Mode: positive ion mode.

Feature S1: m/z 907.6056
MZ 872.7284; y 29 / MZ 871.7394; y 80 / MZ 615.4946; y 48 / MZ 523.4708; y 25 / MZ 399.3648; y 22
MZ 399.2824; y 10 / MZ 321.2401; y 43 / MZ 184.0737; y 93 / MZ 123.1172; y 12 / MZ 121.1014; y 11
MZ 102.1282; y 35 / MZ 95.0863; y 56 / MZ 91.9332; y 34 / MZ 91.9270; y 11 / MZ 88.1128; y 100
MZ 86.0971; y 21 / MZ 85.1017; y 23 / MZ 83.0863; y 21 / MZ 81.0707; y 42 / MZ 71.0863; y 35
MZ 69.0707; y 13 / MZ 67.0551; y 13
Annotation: Small ions: 123.1172 C9H15+, 102.1282 C6H16N+, 95.0863 C7H11+, 88.1128 C5H14N+, 86.0971 C5H12N+, 85.1017 C6H13+, 83.0863 C6H11+, 81.0707 C6H9+, 71.0863 C5H11+, 69.0707 C5H9+, 67.0551 C5H7+. No formula scored well. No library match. Elutes at 15.3 min.

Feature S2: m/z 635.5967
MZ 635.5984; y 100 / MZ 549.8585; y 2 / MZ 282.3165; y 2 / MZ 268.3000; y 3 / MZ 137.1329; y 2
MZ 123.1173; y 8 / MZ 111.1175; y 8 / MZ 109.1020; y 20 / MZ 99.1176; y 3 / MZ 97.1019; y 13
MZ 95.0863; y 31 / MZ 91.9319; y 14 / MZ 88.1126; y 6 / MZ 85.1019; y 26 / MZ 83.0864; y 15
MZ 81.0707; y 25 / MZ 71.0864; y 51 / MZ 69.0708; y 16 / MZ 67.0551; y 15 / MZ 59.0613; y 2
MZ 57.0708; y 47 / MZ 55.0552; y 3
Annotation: Tentative composition C41H79O4+. Elutes at 15.3 min.
Peak assignments: m/z 635.5984 C41H79O4+ (precursor); m/z 123.1173 C9H15+; m/z 111.1175 C8H15+; m/z 109.1020 C8H13+; m/z 99.1176 C7H15+; m/z 97.1019 C7H13+; m/z 95.0863 C7H11+; m/z 85.1019 C6H13+; m/z 83.0864 C6H11+; m/z 81.0707 C6H9+; m/z 71.0864 C5H11+; m/z 69.0708 C5H9+; m/z 67.0551 C5H7+; m/z 57.0708 C4H9+; m/z 55.0552 C4H7+

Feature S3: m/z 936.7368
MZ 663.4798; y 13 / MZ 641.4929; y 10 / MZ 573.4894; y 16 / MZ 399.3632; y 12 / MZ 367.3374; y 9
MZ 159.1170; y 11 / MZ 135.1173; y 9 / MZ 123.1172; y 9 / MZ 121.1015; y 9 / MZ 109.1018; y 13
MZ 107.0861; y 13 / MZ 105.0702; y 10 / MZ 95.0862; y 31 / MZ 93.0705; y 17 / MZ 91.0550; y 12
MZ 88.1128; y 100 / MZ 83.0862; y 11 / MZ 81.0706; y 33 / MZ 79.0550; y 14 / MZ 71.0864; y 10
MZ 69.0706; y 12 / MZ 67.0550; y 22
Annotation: Small ions: 135.1173 C10H15+, 123.1172 C9H15+, 121.1015 C9H13+, 109.1018 C8H13+, 107.0861 C8H11+, 105.0702 C8H9+, 95.0862 C7H11+, 93.0705 C7H9+, 91.0550 C7H7+, 88.1128 C5H14N+, 83.0862 C6H11+, 81.0706 C6H9+, 79.0550 C6H7+, 71.0864 C5H11+, 69.0706 C5H9+, 67.0550 C5H7+. No formula scored well. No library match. Elutes at 15.3 min.

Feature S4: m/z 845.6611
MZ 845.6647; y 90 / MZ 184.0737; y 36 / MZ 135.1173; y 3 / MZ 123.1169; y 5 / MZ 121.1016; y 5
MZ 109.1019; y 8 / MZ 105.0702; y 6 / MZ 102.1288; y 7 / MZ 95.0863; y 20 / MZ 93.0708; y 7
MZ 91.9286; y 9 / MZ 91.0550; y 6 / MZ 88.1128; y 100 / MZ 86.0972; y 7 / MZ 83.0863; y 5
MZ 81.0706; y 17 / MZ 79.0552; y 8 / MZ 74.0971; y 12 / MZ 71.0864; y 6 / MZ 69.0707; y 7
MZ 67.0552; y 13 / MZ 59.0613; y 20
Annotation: Small ions: 121.1016 C9H13+, 109.1019 C8H13+, 105.0702 C8H9+, 102.1288 C6H16N+, 95.0863 C7H11+, 93.0708 C7H9+, 91.0550 C7H7+, 88.1128 C5H14N+, 86.0972 C5H12N+, 83.0863 C6H11+, 81.0706 C6H9+, 79.0552 C6H7+, 74.0971 C4H12N+, 71.0864 C5H11+, 69.0707 C5H9+, 67.0552 C5H7+, 59.0613 C2H7N2+. No formula scored well. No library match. Elutes at 15.3 min.

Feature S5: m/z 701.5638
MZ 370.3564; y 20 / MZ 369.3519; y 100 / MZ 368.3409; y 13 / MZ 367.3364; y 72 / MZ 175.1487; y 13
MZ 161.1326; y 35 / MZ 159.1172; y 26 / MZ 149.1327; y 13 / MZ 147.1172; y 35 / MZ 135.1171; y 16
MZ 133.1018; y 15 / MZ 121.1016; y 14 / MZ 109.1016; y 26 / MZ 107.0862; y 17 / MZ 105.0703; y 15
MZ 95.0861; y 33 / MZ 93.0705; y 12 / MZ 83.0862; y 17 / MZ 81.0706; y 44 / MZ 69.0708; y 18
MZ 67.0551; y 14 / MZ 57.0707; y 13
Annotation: Small ions: 133.1018 C10H13+, 121.1016 C9H13+, 109.1016 C8H13+, 107.0862 C8H11+, 105.0703 C8H9+, 95.0861 C7H11+, 93.0705 C7H9+, 83.0862 C6H11+, 81.0706 C6H9+, 69.0708 C5H9+, 67.0551 C5H7+, 57.0707 C4H9+. No formula scored well. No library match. Elutes at 15.3 min.

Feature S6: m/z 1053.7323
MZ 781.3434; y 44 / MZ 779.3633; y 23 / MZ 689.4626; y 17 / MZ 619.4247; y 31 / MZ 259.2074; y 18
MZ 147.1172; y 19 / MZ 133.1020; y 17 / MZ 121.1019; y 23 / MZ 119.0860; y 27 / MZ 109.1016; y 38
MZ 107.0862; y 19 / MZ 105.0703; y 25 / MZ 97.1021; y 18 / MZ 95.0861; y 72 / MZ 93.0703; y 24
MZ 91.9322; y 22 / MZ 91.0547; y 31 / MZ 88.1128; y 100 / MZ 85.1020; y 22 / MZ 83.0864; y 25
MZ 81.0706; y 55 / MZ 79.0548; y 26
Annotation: Small ions: 133.1020 C10H13+, 121.1019 C9H13+, 119.0860 C9H11+, 109.1016 C8H13+, 107.0862 C8H11+, 105.0703 C8H9+, 97.1021 C7H13+, 95.0861 C7H11+, 93.0703 C7H9+, 91.0547 C7H7+, 88.1128 C5H14N+, 85.1020 C6H13+, 83.0864 C6H11+, 81.0706 C6H9+, 79.0548 C6H7+. Commonly read as 91.0547 (benzyl or tropylium), though other structures fit. No formula scored well. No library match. Elutes at 15.2 min.

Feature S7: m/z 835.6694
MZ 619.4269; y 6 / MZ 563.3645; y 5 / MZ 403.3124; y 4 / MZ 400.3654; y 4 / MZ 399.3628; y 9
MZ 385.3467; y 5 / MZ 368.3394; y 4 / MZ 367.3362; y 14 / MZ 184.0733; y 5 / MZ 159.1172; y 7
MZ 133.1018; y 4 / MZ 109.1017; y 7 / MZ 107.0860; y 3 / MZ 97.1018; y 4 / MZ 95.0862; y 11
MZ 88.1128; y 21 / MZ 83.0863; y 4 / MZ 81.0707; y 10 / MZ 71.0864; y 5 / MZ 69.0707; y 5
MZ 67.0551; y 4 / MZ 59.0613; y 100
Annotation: Likely the lipid SM 42:2;O2 (C47H93N2O6P, [M+Na]+). Another ion of the same compound would help confirm this. Elutes at 15.3 min.
Peak assignments: m/z 159.1172 C12H15+; m/z 109.1017 C8H13+; m/z 97.1018 C7H13+; m/z 95.0862 C7H11+; m/z 88.1128 C5H14N+; m/z 83.0863 C6H11+; m/z 81.0707 C6H9+; m/z 71.0864 C5H11+; m/z 69.0707 C5H9+; m/z 67.0551 C5H7+; m/z 59.0613 C2H7N2+

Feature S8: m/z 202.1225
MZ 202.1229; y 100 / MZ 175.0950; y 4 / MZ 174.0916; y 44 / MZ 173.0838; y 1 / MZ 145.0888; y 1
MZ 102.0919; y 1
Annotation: [M+H]+ of C13H15NO; best candidate, uncertain: 6-ethoxy-2,4-dimethylquinoline, CCOc1ccc2nc(C)cc(C)c2c1. Elutes at 15.2 min.
Peak assignments: m/z 202.1229 C13H16NO+ (precursor); m/z 174.0916 C11H12NO+ loss of C2H4
Structure candidates for C13H15NO [M+H]+, most likely first: 0.67 6-ethoxy-2,4-dimethylquinoline, CCOc1ccc2nc(C)cc(C)c2c1; 0.33 other

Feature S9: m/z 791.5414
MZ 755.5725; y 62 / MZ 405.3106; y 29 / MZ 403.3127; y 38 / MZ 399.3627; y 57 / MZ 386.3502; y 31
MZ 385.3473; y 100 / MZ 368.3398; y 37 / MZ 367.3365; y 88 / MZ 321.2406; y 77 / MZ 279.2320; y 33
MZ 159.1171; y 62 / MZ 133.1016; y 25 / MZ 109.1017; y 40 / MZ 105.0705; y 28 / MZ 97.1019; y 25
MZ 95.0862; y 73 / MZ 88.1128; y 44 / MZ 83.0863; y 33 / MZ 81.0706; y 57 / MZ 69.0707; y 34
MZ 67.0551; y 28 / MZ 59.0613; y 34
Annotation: Precursor loses HCl to 755.5725. Small ions: 133.1016 C10H13+, 109.1017 C8H13+, 105.0705 C8H9+, 97.1019 C7H13+, 95.0862 C7H11+, 88.1128 C5H14N+, 83.0863 C6H11+, 81.0706 C6H9+, 69.0707 C5H9+, 67.0551 C5H7+, 59.0613 C2H7N2+. No formula scored well. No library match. Elutes at 15.3 min.

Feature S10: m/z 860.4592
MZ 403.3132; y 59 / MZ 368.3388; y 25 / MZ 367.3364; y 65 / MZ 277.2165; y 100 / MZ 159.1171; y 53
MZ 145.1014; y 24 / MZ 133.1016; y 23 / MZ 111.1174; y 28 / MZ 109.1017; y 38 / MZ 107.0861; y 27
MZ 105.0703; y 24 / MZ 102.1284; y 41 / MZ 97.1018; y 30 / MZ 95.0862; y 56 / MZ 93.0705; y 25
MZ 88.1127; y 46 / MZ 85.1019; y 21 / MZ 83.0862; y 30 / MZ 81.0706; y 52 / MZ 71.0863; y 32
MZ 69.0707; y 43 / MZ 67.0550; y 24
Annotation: Small ions: 133.1016 C10H13+, 111.1174 C8H15+, 109.1017 C8H13+, 107.0861 C8H11+, 105.0703 C8H9+, 102.1284 C6H16N+, 97.1018 C7H13+, 95.0862 C7H11+, 93.0705 C7H9+, 88.1127 C5H14N+, 85.1019 C6H13+, 83.0862 C6H11+, 81.0706 C6H9+, 71.0863 C5H11+, 69.0707 C5H9+, 67.0550 C5H7+. No formula scored well. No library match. Elutes at 15.2 min.

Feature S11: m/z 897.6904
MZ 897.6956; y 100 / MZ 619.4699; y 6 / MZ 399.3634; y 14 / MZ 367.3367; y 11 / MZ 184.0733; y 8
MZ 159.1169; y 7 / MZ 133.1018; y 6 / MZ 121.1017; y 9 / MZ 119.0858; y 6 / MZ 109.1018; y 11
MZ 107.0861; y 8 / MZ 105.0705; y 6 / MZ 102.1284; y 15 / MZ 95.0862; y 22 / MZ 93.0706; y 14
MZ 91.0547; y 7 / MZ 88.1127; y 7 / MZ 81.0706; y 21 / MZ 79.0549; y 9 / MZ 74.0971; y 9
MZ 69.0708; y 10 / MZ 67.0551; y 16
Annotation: Small ions: 133.1018 C10H13+, 121.1017 C9H13+, 119.0858 C9H11+, 109.1018 C8H13+, 107.0861 C8H11+, 105.0705 C8H9+, 102.1284 C6H16N+, 95.0862 C7H11+, 93.0706 C7H9+, 91.0547 C7H7+, 88.1127 C5H14N+, 81.0706 C6H9+, 79.0549 C6H7+, 74.0971 C4H12N+, 69.0708 C5H9+, 67.0551 C5H7+. Commonly read as 91.0547 (benzyl or tropylium), though other structures fit. No formula scored well. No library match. Elutes at 15.3 min.

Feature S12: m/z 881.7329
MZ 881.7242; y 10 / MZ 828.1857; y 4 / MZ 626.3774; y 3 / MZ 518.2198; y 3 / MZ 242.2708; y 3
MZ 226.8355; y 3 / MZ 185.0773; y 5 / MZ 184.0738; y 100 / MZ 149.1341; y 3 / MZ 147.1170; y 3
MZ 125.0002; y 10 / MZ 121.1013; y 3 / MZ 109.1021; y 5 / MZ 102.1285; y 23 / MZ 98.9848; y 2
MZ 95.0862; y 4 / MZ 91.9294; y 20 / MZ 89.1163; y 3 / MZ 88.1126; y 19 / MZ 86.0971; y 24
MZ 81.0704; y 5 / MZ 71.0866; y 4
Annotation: Small ions: 109.1021 C8H13+, 102.1285 C6H16N+, 88.1126 C5H14N+, 86.0971 C5H12N+, 81.0704 C6H9+. No formula scored well. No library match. Elutes at 15.3 min.

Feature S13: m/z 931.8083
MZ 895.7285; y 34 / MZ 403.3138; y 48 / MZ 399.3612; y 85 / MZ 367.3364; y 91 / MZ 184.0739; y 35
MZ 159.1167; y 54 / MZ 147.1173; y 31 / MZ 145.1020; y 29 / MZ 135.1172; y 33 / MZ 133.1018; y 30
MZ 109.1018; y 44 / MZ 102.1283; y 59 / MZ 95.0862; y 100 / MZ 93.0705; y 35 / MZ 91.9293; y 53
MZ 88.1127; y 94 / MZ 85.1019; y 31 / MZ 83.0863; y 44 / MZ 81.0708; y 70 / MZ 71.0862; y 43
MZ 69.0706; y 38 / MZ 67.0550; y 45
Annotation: Small ions: 147.1173 C11H15+, 145.1020 C11H13+, 133.1018 C10H13+, 109.1018 C8H13+, 102.1283 C6H16N+, 95.0862 C7H11+, 93.0705 C7H9+, 88.1127 C5H14N+, 85.1019 C6H13+, 83.0863 C6H11+, 81.0708 C6H9+, 71.0862 C5H11+, 69.0706 C5H9+, 67.0550 C5H7+. No formula scored well. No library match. Elutes at 15.3 min.

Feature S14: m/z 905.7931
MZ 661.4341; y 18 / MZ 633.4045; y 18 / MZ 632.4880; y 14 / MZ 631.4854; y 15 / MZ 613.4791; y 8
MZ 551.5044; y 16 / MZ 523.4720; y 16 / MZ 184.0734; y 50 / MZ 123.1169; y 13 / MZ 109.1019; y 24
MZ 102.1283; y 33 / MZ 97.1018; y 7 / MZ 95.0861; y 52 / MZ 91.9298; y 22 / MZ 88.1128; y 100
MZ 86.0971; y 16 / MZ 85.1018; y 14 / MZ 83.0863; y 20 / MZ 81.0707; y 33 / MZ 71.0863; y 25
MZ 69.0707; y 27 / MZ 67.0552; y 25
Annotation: Small ions: 109.1019 C8H13+, 102.1283 C6H16N+, 97.1018 C7H13+, 95.0861 C7H11+, 88.1128 C5H14N+, 86.0971 C5H12N+, 85.1018 C6H13+, 83.0863 C6H11+, 81.0707 C6H9+, 71.0863 C5H11+, 69.0707 C5H9+, 67.0552 C5H7+. No formula scored well. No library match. Elutes at 15.3 min.

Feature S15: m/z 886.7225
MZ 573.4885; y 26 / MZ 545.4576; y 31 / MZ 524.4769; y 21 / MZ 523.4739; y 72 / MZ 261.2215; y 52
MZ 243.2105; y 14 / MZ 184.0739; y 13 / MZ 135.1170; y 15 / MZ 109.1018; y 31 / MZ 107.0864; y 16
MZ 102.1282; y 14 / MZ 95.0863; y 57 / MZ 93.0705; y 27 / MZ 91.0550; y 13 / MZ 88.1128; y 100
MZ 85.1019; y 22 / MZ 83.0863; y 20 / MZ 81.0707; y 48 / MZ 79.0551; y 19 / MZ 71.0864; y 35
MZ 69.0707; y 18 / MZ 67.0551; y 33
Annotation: Tentative composition C53H101KNO6+. Another ion of the same compound would help confirm this. Elutes at 15.3 min.
Peak assignments: m/z 573.4885 C37H65O4+; m/z 545.4576 C35H61O4+; m/z 523.4739 C33H63O4+; m/z 261.2215 C18H29O+; m/z 243.2105 C18H27+; m/z 184.0739 C7H15KNO2+; m/z 135.1170 C10H15+; m/z 109.1018 C8H13+; m/z 107.0864 C8H11+; m/z 102.1282 C6H16N+; m/z 95.0863 C7H11+; m/z 93.0705 C7H9+; m/z 91.0550 C7H7+; m/z 88.1128 C5H14N+; m/z 85.1019 C6H13+; m/z 83.0863 C6H11+; m/z 81.0707 C6H9+; m/z 79.0551 C6H7+; m/z 71.0864 C5H11+; m/z 69.0707 C5H9+; m/z 67.0551 C5H7+

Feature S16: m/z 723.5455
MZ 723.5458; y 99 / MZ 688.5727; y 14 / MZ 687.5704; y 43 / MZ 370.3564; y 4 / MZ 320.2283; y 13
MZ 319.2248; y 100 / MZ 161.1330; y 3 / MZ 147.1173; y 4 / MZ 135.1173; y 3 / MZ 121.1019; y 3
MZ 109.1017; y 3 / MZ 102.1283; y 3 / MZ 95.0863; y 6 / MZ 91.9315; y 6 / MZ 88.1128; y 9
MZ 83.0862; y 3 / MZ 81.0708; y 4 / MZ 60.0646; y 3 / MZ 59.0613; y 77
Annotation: Precursor loses HCl to 687.5704. Small ions: 95.0863 C7H11+, 88.1128 C5H14N+, 59.0613 C2H7N2+. No formula scored well. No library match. Elutes at 15.2 min.

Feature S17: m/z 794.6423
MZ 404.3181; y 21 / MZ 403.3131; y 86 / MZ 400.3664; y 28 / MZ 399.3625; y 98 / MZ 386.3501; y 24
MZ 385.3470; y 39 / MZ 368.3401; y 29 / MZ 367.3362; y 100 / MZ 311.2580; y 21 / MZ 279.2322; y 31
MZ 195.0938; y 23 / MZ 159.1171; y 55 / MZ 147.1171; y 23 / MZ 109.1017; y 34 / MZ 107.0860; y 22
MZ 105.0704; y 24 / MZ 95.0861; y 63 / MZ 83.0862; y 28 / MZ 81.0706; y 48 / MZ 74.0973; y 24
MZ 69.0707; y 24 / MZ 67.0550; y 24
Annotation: Small ions: 109.1017 C8H13+, 107.0860 C8H11+, 105.0704 C8H9+, 95.0861 C7H11+, 83.0862 C6H11+, 81.0706 C6H9+, 74.0973 C4H12N+, 69.0707 C5H9+, 67.0550 C5H7+. No formula scored well. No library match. Elutes at 15.3 min.

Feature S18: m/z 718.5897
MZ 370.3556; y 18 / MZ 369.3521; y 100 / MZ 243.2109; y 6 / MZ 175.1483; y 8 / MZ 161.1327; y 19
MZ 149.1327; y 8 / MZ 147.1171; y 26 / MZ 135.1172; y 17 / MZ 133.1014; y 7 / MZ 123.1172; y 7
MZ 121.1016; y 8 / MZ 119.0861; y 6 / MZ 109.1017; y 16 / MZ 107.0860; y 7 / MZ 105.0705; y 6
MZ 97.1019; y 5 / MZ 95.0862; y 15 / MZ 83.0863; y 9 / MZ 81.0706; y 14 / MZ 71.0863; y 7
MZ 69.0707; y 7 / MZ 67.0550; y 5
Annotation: Small ions: 123.1172 C9H15+, 121.1016 C9H13+, 119.0861 C9H11+, 109.1017 C8H13+, 107.0860 C8H11+, 105.0705 C8H9+, 97.1019 C7H13+, 95.0862 C7H11+, 83.0863 C6H11+, 81.0706 C6H9+, 71.0863 C5H11+, 69.0707 C5H9+, 67.0550 C5H7+. No formula scored well. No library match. Elutes at 15.2 min.

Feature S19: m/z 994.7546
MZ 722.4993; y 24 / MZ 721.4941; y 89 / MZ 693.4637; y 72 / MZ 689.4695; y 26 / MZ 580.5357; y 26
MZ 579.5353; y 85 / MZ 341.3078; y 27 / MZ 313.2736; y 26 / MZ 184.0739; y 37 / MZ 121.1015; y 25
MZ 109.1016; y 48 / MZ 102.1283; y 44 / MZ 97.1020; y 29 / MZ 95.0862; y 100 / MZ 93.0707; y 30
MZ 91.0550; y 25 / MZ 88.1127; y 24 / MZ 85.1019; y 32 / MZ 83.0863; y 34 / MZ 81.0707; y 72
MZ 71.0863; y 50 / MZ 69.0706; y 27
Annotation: Small ions: 121.1015 C9H13+, 109.1016 C8H13+, 102.1283 C6H16N+, 97.1020 C7H13+, 95.0862 C7H11+, 93.0707 C7H9+, 91.0550 C7H7+, 88.1127 C5H14N+, 85.1019 C6H13+, 83.0863 C6H11+, 81.0707 C6H9+, 71.0863 C5H11+, 69.0706 C5H9+. Commonly read as 91.0550 (benzyl or tropylium), though other structures fit. No formula scored well. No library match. Elutes at 15.3 min.

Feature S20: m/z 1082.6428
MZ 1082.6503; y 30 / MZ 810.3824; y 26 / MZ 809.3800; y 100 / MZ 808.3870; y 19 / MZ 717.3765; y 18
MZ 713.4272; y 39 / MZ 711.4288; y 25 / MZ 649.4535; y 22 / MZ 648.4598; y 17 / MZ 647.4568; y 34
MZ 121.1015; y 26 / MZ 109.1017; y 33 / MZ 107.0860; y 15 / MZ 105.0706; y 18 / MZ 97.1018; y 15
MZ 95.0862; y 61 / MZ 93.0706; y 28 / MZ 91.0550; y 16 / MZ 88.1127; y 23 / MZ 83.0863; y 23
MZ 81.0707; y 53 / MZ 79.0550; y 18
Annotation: Small ions: 121.1015 C9H13+, 109.1017 C8H13+, 107.0860 C8H11+, 105.0706 C8H9+, 97.1018 C7H13+, 95.0862 C7H11+, 93.0706 C7H9+, 91.0550 C7H7+, 88.1127 C5H14N+, 83.0863 C6H11+, 81.0707 C6H9+, 79.0550 C6H7+. Commonly read as 91.0550 (benzyl or tropylium), though other structures fit. No formula scored well. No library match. Elutes at 15.4 min.

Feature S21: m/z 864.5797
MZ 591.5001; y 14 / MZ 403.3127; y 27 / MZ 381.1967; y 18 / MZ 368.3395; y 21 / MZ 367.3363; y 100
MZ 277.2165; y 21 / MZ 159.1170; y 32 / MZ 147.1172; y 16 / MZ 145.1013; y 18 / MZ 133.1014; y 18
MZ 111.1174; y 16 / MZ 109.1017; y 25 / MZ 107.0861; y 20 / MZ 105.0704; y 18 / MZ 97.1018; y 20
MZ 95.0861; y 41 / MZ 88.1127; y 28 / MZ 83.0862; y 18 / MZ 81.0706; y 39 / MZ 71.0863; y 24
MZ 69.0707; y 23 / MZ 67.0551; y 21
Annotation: Small ions: 111.1174 C8H15+, 109.1017 C8H13+, 107.0861 C8H11+, 105.0704 C8H9+, 97.1018 C7H13+, 95.0861 C7H11+, 88.1127 C5H14N+, 83.0862 C6H11+, 81.0706 C6H9+, 71.0863 C5H11+, 69.0707 C5H9+, 67.0551 C5H7+. No formula scored well. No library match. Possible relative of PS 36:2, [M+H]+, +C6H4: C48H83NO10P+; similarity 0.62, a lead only. Elutes at 15.2 min.

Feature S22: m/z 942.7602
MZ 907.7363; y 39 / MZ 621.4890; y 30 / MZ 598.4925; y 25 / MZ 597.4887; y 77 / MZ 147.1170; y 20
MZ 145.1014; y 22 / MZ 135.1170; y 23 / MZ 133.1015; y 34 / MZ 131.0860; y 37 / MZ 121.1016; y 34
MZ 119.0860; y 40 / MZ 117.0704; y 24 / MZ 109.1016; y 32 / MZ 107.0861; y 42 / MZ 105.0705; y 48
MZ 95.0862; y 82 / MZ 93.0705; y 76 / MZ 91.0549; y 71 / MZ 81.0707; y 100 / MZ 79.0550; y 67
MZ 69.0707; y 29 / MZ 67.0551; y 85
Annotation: Tentative composition C61H100NO6+. Elutes at 15.3 min.
Peak assignments: m/z 621.4890 C41H65O4+; m/z 597.4887 C39H65O4+; m/z 147.1170 C11H15+; m/z 145.1014 C11H13+; m/z 135.1170 C10H15+; m/z 133.1015 C10H13+; m/z 131.0860 C10H11+; m/z 121.1016 C9H13+; m/z 119.0860 C9H11+; m/z 117.0704 C9H9+; m/z 109.1016 C8H13+; m/z 107.0861 C8H11+; m/z 105.0705 C8H9+; m/z 95.0862 C7H11+; m/z 93.0705 C7H9+; m/z 91.0549 C7H7+; m/z 81.0707 C6H9+; m/z 79.0550 C6H7+; m/z 69.0707 C5H9+; m/z 67.0551 C5H7+

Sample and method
Organism: Homo sapiens
Acquired on: Q-Exactive
Preparation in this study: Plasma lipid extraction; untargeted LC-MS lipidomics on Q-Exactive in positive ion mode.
Clinical group: normal control
Method: positive mode LC-MS, Q-Exactive
Material: plasma
Project: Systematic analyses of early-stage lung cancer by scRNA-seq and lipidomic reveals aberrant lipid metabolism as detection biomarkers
